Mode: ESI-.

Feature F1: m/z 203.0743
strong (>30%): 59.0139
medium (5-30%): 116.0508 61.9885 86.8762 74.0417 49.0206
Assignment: By mass alone: 59.0139 C2H3O2-. Ranked ion formulas (unconfirmed): C9H15O3S- (score 0.09, explains 37%). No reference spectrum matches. The spectrum may be mixed. Observed at 5.2 min. Collision energy 77.

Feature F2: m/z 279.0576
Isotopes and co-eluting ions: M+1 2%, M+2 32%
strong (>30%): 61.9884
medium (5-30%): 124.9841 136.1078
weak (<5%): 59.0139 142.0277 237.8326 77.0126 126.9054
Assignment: Ranked ion formulas (unconfirmed): C10H16ClN2O3S- (score 0.17, explains 55%). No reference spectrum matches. Observed at 5.3 min. Collision energy 77.

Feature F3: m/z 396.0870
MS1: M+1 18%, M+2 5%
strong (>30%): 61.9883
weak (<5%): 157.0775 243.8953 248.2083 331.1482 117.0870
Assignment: Ranked ion formulas (unconfirmed): C16H18N3O7S- (score 0.82, explains 69%). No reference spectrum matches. Observed at 5.4 min. Collision energy 77.

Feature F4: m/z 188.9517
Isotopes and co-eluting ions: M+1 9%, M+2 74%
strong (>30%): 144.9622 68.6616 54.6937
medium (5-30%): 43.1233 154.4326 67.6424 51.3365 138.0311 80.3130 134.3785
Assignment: Composition C7H3Cl2O2-; not identified further. This scan alone may not settle the call. Much of the strong signal is not assigned to this ion. Observed at 5.5 min. Collision energy 77.

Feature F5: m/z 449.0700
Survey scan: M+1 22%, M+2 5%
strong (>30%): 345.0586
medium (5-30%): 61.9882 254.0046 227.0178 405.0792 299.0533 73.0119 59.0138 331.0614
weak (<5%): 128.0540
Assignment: By mass alone: 59.0138 C2H3O2-. Ranked ion formulas (unconfirmed): C16H21N2O9S2- (score 0.12, explains 88%). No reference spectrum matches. Observed at 5.5 min. Collision energy 77.

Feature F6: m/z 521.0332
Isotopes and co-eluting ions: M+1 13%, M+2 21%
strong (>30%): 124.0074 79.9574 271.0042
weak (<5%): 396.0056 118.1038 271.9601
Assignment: Ranked ion formulas (unconfirmed): C21H17N2O10S2- (score 0.12, explains 95%). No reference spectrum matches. Observed at 5.6 min. Collision energy 77.

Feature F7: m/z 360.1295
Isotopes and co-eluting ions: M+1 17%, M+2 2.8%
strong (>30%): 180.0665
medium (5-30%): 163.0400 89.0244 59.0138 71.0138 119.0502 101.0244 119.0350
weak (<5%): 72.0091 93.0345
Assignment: Neutral losses: C6H12O6 to 180.0665. Ranked ion formulas (unconfirmed): C15H22NO9- (score 0.89, explains 97%). Top candidate: [M-H]- of C15H23NO9. Assuming C15H22NO9-: main product ions: 180.0665 C9H10NO3-, 163.0400 C9H7O3-, 119.0502 C8H7O-, 119.0350 C4H7O4-, 101.0244 C4H5O3-, 93.0345 C6H5O-, 89.0244 C3H5O3-, 72.0091 C2H2NO2-, 71.0138 C3H3O2-, 59.0138 C2H3O2-. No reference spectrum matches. Observed at 5.7 min. Collision energy 77.

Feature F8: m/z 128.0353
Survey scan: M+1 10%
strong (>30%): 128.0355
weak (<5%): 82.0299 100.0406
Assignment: Composition C5H6NO3-; not identified further. This scan alone may not settle the call. Observed at 5.7 min. Collision energy 77.
Assigned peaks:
128.0355 = precursor
100.0406 = C4H6NO2- (CO lost)
82.0299 = C4H4NO- (CH2O2 lost)

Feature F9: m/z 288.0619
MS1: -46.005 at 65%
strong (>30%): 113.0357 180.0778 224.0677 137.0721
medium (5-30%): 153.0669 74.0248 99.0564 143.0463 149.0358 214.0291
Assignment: By mass alone: 153.0669 C7H9N2O2-, 143.0463 C5H7N2O3-, 137.0721 C7H9N2O-, 113.0357 C4H5N2O2-, 99.0564 C4H7N2O-, 74.0248 C2H4NO2-. No confident formula. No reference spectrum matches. Observed at 5.7 min. Collision energy 77.

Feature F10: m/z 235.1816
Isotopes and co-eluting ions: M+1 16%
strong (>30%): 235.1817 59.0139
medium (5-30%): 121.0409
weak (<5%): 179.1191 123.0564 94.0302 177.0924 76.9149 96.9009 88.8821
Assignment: Neutral losses: C4H8 to 179.1191. By mass alone: 123.0564 C6H7N2O-. No confident formula. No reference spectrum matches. Observed at 6.0 min. Collision energy 77.

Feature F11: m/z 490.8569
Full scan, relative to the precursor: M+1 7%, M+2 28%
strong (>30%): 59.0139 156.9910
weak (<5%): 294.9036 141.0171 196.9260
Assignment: By mass alone: 59.0139 C2H3O2-. Ranked ion formulas (unconfirmed): C16H6BrCl2O9- (score 0.17, explains 83%). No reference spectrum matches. Observed at 6.0 min. Collision energy 77.

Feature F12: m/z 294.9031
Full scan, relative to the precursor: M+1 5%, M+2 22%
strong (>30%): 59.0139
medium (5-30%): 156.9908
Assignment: Probably not a sample metabolite as such: salt cluster ion, C4H6O8ClK2-. Observed at 6.0 min. Collision energy 77.

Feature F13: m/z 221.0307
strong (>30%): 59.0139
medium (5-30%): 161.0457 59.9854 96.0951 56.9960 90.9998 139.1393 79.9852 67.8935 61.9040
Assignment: Likely inorganic or metal-containing ion. This scan alone may not settle the call. Observed at 6.0 min. Collision energy 77.

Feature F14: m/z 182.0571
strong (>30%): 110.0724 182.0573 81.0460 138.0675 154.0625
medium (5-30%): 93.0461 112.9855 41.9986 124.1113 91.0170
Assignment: Likely 2-formamido-3-(1H-imidazol-5-yl)propanoic acid, O=CNC(Cc1cnc[nH]1)C(=O)O (C7H9N3O3, [M-H]-). Observed at 6.0 min. Collision energy 77.
Structure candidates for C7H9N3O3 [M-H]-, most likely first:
2-formamido-3-(1H-imidazol-5-yl)propanoic acid, O=CNC(Cc1cnc[nH]1)C(=O)O, p=0.71
something else, p=0.29
Assigned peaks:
182.0573 = precursor
154.0625 = C6H8N3O2- (CO lost)
138.0675 = C6H8N3O- (CO2 lost)
110.0724 = C5H8N3- (C2O3 lost)
93.0461 = C5H5N2- (C2H3NO3 lost)
91.0170 = C4HN3-•
81.0460 = C4H5N2- (C3H3NO3 lost)
41.9986 = CNO- cyanate

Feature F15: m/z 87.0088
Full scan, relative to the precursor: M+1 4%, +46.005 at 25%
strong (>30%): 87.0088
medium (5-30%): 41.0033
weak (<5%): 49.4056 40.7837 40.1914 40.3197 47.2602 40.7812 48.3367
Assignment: Composition C3H3O3-; not identified further. This scan alone may not settle the call. Observed at 6.2 min. Collision energy 77.

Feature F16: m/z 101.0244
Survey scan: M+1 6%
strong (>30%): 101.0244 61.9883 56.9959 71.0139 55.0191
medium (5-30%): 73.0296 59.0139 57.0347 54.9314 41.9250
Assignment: Composition C4H5O3-; not identified further. Observed at 6.2 min. Collision energy 77.
Assigned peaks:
101.0244 = precursor
73.0296 = C3H5O2- (CO lost)
71.0139 = C3H3O2- (CH2O lost)
59.0139 = C2H3O2- (C2H2O lost)
57.0347 = C3H5O- (CO2 lost)
55.0191 = C3H3O- (CH2O2 lost)

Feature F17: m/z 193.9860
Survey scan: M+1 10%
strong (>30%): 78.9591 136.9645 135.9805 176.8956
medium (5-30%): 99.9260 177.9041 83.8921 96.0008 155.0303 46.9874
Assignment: Ranked ion formulas (unconfirmed): C4H5NO6P- (score 0.76, explains 49%). Top candidate: [M-H]- of C4H6NO6P. Assuming C4H5NO6P-: peaks explained: 136.9645 C2H2O5P-, 135.9805 C2H3NO4P-, 78.9591 O3P-. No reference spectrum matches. Observed at 6.2 min. Collision energy 77.

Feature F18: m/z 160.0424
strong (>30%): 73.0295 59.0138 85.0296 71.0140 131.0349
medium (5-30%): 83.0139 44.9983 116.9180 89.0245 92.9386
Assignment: By mass alone: 85.0296 C4H5O2-, 83.0139 C4H3O2-, 73.0295 C3H5O2-, 71.0140 C3H3O2-, 59.0138 C2H3O2-. No confident formula. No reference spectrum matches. Observed at 6.2 min. Collision energy 77.

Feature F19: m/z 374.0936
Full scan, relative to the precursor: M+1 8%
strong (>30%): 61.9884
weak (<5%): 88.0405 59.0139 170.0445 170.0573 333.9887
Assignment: No confident formula. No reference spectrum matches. Observed at 6.4 min. Collision energy 77.

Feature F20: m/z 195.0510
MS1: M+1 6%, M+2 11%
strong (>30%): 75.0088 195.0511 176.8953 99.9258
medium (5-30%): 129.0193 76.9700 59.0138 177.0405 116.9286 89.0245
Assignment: Likely Gluconic acid, O=C(O)C(O)C(O)C(O)C(O)CO or a close isomer (C6H12O7, [M-H]-). Class: Organooxygen compounds. Observed at 6.4 min. Collision energy 77.
Structure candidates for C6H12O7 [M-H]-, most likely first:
Gluconic acid, O=C(O)C(O)C(O)C(O)C(O)CO, p=0.88
something else, p=0.12
Assigned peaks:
195.0511 = precursor
177.0405 = C6H9O6- (H2O lost)
129.0193 = C5H5O4- (CH6O3 lost)
89.0245 = C3H5O3- (C3H6O4 lost)
75.0088 = C2H3O3- (C4H8O4 lost)
59.0138 = C2H3O2- (C4H8O5 lost)

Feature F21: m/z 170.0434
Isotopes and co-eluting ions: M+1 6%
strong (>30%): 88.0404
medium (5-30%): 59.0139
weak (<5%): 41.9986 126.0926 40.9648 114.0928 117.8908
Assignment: By mass alone: 88.0404 C3H6NO2-, 59.0139 C2H3O2-. No confident formula. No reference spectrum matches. Observed at 6.4 min. Collision energy 77.

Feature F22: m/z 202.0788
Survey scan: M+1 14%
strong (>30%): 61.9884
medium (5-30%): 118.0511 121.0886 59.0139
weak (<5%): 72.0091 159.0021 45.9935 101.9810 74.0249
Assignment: No confident formula. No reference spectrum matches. Observed at 6.5 min. Collision energy 77.

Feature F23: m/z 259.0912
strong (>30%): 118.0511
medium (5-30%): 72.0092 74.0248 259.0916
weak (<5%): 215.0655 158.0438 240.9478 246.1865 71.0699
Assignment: By mass alone: 118.0511 C4H8NO3-, 74.0248 C2H4NO2-, 72.0092 C2H2NO2-. No confident formula. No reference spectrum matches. Observed at 6.5 min. Collision energy 77.

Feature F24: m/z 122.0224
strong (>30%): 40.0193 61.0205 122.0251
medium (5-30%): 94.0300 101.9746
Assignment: Tentative composition C6H4NO2-. Observed at 6.5 min. Collision energy 77.
Assigned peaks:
122.0251 = precursor
94.0300 = C5H4NO- (CO lost)
40.0193 = C2H2N- (C4H2O2 lost)

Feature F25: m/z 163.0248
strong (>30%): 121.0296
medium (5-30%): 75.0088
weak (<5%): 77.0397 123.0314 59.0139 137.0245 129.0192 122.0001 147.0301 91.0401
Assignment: Tentative composition C5H7O6-. Much of the strong signal is not assigned to this ion. The spectrum may be mixed. Observed at 6.6 min. Collision energy 77.

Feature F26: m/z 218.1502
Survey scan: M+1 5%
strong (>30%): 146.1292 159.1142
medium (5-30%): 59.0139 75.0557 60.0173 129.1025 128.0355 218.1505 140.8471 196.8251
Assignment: By mass alone: 159.1142 C7H15N2O2-, 59.0139 C2H3O2-. No confident formula. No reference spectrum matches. Observed at 6.8 min. Collision energy 77.

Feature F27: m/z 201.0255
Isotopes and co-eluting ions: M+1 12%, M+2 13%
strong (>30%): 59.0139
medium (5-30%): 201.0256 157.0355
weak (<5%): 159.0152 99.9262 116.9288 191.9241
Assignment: Ranked ion formulas (unconfirmed): C5H13O4S2- (score 0.12, explains 58%). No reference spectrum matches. Observed at 6.9 min. Collision energy 77.

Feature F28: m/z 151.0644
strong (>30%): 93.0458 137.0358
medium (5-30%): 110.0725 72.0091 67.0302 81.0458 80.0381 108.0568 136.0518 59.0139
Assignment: By mass alone: 108.0568 C5H6N3-, 93.0458 C5H5N2-, 81.0458 C4H5N2-, 72.0091 C2H2NO2-, 67.0302 C3H3N2-. No confident formula. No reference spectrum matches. Observed at 7.0 min. Collision energy 77.

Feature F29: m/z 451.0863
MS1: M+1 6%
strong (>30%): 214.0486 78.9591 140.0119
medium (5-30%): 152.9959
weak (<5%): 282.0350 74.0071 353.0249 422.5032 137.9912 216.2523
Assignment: Tentative composition C10H26N2NaO12P2-. Another ion of the same compound would help confirm this. Observed at 7.1 min. Collision energy 77.
Assigned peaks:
78.9591 = O3P-

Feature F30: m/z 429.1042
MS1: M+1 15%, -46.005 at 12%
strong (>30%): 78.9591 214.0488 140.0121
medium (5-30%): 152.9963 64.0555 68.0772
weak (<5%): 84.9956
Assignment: Tentative composition C10H27N2O12P2-. Observed at 7.1 min. Collision energy 77.
Assigned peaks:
214.0488 = C5H13NO6P-
152.9963 = C3H6O5P-
140.0121 = C2H7NO4P-
78.9591 = O3P-

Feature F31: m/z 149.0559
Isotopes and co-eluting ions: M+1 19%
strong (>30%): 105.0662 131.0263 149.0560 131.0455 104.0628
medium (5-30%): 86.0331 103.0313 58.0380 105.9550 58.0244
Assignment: Neutral losses: H2O to 131.0455, CO2 to 105.0662. No confident formula. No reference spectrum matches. Observed at 7.2 min. Collision energy 77.

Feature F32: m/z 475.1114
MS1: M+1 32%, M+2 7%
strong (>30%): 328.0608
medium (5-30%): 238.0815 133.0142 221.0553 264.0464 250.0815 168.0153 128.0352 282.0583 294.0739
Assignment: By mass alone: 128.0352 C5H6NO3-. Ranked ion formulas (unconfirmed): C20H19N4O10- (score 0.11, explains 82%). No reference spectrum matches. Observed at 7.2 min. Collision energy 77.

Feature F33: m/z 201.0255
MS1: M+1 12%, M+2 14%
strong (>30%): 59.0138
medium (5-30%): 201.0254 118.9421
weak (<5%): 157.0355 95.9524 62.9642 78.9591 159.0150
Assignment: Ranked ion formulas (unconfirmed): C5H13O4S2- (score 0.14, explains 59%). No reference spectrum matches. Observed at 7.6 min. Collision energy 77.

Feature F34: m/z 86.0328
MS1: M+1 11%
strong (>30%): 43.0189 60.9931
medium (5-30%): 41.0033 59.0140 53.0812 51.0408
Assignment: Ion C4H5O2-, likely [M-H]- of C4H6O2; structure open. What was isolated is the M+1 isotope of that ion. Observed at 7.6 min. Collision energy 77.

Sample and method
Source: Mus musculus
MS platform: Thermo orbitrap exploris 240
Sample metadata: material: differentiated brown adipocytes; genotype: MBC knockout; treatment: 13C-labelled BCAA (Leu, Ile, Val) tracer; time: 24 h; Cell; chromatography: HILIC; ACQUITY UPLC BEH Amide (100 × 2.1mm, 1.7um)
Project: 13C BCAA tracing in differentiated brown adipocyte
